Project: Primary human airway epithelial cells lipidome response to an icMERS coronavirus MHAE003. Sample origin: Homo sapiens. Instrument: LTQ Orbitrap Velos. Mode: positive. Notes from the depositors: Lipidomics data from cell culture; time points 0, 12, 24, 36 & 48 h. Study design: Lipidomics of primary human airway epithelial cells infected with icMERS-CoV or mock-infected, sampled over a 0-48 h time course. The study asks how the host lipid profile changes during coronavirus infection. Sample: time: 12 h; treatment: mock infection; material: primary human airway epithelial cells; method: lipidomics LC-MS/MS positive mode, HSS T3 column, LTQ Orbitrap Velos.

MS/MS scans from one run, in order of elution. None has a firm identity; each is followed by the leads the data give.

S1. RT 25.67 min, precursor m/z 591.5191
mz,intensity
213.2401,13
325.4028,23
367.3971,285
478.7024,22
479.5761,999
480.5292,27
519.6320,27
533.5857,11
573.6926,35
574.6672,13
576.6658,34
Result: Likely inorganic or metal-containing ion. A better scan would help confirm this. Confidence 0.78.

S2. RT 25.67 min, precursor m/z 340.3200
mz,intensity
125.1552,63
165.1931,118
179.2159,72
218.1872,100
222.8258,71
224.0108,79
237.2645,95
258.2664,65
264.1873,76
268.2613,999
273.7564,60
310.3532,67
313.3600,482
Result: Tentative composition C21H42NO2+.

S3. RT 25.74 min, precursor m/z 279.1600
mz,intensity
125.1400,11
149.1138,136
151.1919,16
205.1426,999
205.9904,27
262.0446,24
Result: Tentative composition C16H23O4+. A better scan would help confirm this.

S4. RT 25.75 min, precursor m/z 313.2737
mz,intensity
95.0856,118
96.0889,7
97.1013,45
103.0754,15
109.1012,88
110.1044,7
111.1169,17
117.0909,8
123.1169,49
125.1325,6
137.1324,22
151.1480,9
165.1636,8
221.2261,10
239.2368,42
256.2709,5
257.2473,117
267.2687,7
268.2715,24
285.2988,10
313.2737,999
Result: Likely the lipid MG 16:0 (C19H38O4, [M+H-H2O]+). Confidence 0.74.

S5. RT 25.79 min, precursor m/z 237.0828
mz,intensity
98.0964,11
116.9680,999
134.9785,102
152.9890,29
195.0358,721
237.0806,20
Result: Likely calcium adduct ion: CaC8H21O3S+. Confidence 0.93.

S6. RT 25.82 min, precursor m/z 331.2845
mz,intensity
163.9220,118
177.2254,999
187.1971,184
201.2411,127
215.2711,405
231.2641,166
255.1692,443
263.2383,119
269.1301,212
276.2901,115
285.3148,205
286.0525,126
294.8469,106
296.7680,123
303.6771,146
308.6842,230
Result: Tentative composition C19H39O4+. A better scan would help confirm this. Much of the strong signal is not assigned to this ion.

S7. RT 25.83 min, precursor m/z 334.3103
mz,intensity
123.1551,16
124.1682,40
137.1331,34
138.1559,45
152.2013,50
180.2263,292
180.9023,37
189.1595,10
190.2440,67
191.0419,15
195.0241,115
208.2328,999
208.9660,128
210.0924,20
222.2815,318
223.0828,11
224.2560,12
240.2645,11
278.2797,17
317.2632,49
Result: The ion is C22H40NO+. A better scan would help confirm this. Much of the strong signal is not assigned to this ion.

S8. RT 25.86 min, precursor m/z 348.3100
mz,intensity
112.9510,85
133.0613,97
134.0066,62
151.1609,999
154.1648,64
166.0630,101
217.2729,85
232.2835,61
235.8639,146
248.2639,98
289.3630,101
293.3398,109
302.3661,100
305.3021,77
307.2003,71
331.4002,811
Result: Tentative composition C19H42NO4+. Another ion of the same compound would help confirm this. Much of the strong signal is not assigned to this ion.

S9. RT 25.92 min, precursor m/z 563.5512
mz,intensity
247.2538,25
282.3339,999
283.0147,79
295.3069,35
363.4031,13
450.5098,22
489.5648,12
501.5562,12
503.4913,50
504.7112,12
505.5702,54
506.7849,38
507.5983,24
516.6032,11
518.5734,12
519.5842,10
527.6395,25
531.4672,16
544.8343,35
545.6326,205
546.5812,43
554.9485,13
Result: Tentative composition C36H71N2O2+. A better scan would help confirm this. Much of the strong signal is not assigned to this ion.

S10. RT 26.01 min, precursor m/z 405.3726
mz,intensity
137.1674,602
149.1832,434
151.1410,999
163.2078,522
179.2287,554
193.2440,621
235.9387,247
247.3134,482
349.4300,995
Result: Tentative composition C27H49O2+. A better scan would help confirm this. Much of the strong signal is not assigned to this ion.

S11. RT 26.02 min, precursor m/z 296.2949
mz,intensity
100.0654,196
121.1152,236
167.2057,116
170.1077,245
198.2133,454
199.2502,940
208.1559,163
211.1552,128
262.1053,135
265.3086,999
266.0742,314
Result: Tentative composition C19H38NO+. A better scan would help confirm this. Much of the strong signal is not assigned to this ion.

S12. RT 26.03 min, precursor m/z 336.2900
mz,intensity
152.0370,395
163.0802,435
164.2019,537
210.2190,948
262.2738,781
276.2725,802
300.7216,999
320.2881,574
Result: Tentative composition C21H38NO2+. Much of the strong signal is not assigned to this ion.

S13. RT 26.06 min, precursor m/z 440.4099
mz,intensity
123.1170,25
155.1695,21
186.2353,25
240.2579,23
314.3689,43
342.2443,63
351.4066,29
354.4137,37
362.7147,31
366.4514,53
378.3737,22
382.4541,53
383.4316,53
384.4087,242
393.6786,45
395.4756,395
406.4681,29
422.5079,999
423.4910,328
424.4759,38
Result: Tentative composition C27H54NO3+. A better scan would help confirm this. Much of the strong signal is not assigned to this ion.

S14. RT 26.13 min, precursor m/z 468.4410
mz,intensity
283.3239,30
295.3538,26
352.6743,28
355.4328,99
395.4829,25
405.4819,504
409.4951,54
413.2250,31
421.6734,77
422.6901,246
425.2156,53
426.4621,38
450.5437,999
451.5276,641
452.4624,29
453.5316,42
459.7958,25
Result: Tentative composition C29H58NO3+. A better scan would help confirm this. Much of the strong signal is not assigned to this ion.

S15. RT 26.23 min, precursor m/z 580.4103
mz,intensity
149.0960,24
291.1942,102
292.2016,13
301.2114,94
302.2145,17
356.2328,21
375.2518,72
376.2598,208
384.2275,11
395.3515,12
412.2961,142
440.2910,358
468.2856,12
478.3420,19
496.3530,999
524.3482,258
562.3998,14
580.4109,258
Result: Precursor loses C4H8 to 524.3482. Tentative composition C35H54N3O4+. Confidence 0.61.

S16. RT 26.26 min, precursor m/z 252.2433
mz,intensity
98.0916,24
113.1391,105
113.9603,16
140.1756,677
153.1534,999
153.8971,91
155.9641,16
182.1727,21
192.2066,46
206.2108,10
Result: The ion is C15H30N3+. A better scan would help confirm this. Much of the strong signal is not assigned to this ion.

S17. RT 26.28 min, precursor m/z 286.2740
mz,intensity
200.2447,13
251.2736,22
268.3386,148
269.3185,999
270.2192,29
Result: Tentative composition C17H36NO2+. Much of the strong signal is not assigned to this ion.

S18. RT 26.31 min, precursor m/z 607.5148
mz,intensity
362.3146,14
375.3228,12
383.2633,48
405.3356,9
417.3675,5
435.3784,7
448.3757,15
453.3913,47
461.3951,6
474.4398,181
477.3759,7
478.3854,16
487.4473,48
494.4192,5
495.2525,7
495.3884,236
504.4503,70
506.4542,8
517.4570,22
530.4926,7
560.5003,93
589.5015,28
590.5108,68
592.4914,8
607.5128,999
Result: Likely inorganic or metal-containing ion. A better scan would help confirm this. Confidence 0.78.

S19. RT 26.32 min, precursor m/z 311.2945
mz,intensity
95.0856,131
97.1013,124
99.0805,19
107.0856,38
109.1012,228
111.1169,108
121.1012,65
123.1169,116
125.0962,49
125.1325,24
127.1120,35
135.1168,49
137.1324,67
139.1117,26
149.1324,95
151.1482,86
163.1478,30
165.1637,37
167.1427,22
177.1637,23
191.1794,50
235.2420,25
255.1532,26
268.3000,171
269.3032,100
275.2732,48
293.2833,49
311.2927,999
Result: Precursor loses H2O to 293.2833, 2 H2O to 275.2732. C20H39O2+; most likely C20H38O2 as [M+H]+. No structure assigned. Confidence 0.75.
